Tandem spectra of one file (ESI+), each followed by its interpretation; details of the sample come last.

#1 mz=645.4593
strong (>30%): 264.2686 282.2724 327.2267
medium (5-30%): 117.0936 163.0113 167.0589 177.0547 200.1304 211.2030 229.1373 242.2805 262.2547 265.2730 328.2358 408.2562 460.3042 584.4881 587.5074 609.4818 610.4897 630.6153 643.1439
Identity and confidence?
Neutral losses: HCl to 609.4818. No confident formula. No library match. RT = 732 s

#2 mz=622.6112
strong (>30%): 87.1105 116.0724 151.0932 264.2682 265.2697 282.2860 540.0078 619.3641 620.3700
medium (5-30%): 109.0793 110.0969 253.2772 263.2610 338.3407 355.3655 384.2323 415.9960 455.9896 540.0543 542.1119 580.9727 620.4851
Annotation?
Tentative composition C40H80NO3+. Much of the strong signal is not assigned to this ion. RT = 671 s

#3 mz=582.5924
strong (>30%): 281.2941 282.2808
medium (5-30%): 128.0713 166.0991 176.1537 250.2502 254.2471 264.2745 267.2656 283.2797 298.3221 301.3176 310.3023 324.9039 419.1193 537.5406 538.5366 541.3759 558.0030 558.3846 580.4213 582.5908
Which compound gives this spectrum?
Tentative composition C36H76N3O2+. This ion alone may not settle the call. RT = 635 s

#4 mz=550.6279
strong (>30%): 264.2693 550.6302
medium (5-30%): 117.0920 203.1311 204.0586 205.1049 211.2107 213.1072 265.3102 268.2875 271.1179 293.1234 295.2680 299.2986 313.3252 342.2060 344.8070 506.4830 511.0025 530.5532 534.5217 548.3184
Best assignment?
Tentative composition C38H80N+. RT = 632 s

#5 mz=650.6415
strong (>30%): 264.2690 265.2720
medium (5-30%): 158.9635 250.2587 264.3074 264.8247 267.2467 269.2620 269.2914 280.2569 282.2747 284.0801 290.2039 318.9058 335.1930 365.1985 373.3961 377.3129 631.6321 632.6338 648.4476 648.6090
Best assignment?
Ion C42H84NO3+, likely [M+H]+ of C42H83NO3; structure open. Much of the strong signal is not assigned to this ion. RT = 702 s

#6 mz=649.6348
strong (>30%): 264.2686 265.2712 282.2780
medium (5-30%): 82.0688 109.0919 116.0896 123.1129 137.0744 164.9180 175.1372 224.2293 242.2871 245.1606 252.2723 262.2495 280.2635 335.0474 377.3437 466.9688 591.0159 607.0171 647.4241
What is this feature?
Tentative composition C42H82NO3+. What was isolated is the M+1 isotope of that ion. RT = 693 s

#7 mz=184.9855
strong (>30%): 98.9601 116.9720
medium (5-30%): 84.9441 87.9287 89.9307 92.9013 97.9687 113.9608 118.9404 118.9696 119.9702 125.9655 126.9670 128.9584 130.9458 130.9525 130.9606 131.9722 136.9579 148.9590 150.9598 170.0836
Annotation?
Reads as inorganic or metal-containing ion. A better scan would help confirm this. RT = 805 s

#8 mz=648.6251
strong (>30%): 264.2689 265.2729 282.2787 [C18H36NO+]
medium (5-30%): 73.9767 80.9451 82.0938 96.0817 [C6H10N+] 118.8752 129.0947 176.1115 180.2001 252.2687 [C17H34N+] 262.2568 264.3082 283.2815 295.2946 368.3956 380.4460 525.0035 587.5414 615.0694 646.6469
Which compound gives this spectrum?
Probably Cer 42:2;O2, C42H81NO3, as [M+H]+. RT = 627 s

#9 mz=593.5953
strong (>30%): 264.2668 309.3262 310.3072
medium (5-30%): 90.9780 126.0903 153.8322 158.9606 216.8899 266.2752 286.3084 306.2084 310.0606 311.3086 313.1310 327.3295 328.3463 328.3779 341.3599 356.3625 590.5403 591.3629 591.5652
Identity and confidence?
Tentative composition C38H77N2O2+. A better scan would help confirm this. Much of the strong signal is not assigned to this ion. RT = 774 s

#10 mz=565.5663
strong (>30%): 282.2791 [C18H36NO+] 310.3098 [C20H40NO+]
medium (5-30%): 97.0977 109.0980 236.2324 237.1866 [C15H25O2+] 252.2663 254.2472 [C16H32NO+] 264.2684 265.2720 281.2934 [C18H37N2+] 283.2817 284.2892 299.3060 [C18H39N2O+] 300.3026 309.3252 [C20H41N2+] 311.3125 312.7760 327.3409 328.3406 429.7836 562.3290
Identity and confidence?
[M+H]+ of C36H72N2O2; a weak lead is N-[2-(hexadecanoylamino)ethyl]octadecanamide, CCCCCCCCCCCCCCCCCC(=O)NCCNC(=O)CCCCCCCCCCCCCCC or something close to it. RT = 647 s.
Structure candidates for C36H72N2O2 [M+H]+, most likely first: N-[2-(hexadecanoylamino)ethyl]octadecanamide, CCCCCCCCCCCCCCCCCC(=O)NCCNC(=O)CCCCCCCCCCCCCCC (0.69) | something else (0.31)

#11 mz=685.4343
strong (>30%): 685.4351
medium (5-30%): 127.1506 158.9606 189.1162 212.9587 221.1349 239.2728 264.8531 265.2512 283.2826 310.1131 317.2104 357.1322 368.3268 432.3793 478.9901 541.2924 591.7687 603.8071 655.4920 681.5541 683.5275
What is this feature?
Composition C42H63NaO4P+; not identified further. This ion alone may not settle the call. RT = 771 s

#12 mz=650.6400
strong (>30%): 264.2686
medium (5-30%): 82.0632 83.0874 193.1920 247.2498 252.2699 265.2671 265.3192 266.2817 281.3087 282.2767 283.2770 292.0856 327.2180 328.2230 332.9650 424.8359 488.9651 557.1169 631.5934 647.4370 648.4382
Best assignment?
Probably Cer 42:1;O2, C42H83NO3, as [M+H]+. RT = 757 s

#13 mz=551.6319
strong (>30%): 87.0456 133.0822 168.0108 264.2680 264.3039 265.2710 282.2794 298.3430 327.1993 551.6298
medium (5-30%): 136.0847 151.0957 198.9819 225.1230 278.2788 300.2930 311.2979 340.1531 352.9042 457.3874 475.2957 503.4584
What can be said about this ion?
Tentative composition C38H80N+. What was isolated is the M+1 isotope of that ion. RT = 639 s

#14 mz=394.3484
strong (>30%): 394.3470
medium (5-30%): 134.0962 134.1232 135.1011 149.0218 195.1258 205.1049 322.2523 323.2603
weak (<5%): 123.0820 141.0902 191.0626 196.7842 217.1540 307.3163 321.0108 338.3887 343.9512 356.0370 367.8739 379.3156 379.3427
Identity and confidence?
Composition C28H44N+; not identified further. A better scan would help confirm this. RT = 632 s

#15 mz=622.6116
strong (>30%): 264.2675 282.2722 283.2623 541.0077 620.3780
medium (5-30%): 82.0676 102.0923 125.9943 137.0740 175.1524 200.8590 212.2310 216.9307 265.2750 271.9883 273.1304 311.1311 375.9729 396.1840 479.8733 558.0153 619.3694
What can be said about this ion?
Tentative composition C40H80NO3+. Much of the strong signal is not assigned to this ion. RT = 695 s

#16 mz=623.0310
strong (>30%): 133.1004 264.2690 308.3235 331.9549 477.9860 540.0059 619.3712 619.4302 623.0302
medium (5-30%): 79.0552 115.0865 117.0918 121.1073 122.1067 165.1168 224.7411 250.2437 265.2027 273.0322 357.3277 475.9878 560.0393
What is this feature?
Small ions: 115.0865 C5H11N2O+, 79.0552 C6H7+. No confident formula. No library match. RT = 635 s

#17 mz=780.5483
strong (>30%): 146.9811 [C2H5NaO4P+] 597.4879 598.4846 721.4780 [C39H71NaO8P+ loss of C3H9N] 723.4940 [C39H73NaO8P+ loss of C3H7N] 724.4942 [C38H72NNaO8P+ loss of C4H8] 780.5545 [C42H80NNaO8P+ (precursor)]
medium (5-30%): 87.0975 115.0787 174.9530 207.9959 254.8088 342.8790 425.3408 575.5028 591.5161 599.5098 [C34H73NaO4P+ loss of C8H7NO4] 641.5218 661.5839 722.4729 [C38H70NNaO8P+ loss of C4H10] 722.5674 724.0996
Identity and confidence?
Probably PC 34:2, C42H80NO8P, as [M+Na]+. RT = 789 s

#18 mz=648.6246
strong (>30%): 264.2687
medium (5-30%): 124.0896 137.0673 149.1253 211.2034 233.2660 249.2640 252.2628 265.2715 266.3015 282.2798 [C18H36NO+] 283.2834 284.2942 [C18H38NO+] 364.3058 443.0094 461.2769 497.1934 523.2701 588.5918 589.0018 637.2339 646.6406
What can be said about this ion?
Probably Cer 42:2;O2, C42H81NO3, as [M+H]+. RT = 707 s

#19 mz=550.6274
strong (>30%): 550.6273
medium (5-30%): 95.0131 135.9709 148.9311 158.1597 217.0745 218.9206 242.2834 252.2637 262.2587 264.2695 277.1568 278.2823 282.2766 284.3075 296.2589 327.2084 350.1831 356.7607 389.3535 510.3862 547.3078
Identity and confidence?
Tentative composition C38H80N+. Much of the strong signal is not assigned to this ion. RT = 718 s

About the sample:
Mass spectrometer: maXis
Preparation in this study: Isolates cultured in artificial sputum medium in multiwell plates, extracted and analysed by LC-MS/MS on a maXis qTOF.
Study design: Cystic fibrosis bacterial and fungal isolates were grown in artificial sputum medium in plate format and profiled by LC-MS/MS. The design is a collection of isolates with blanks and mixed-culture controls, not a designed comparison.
Sample: run type: pooled QC
Title: CF Strains ASM Media
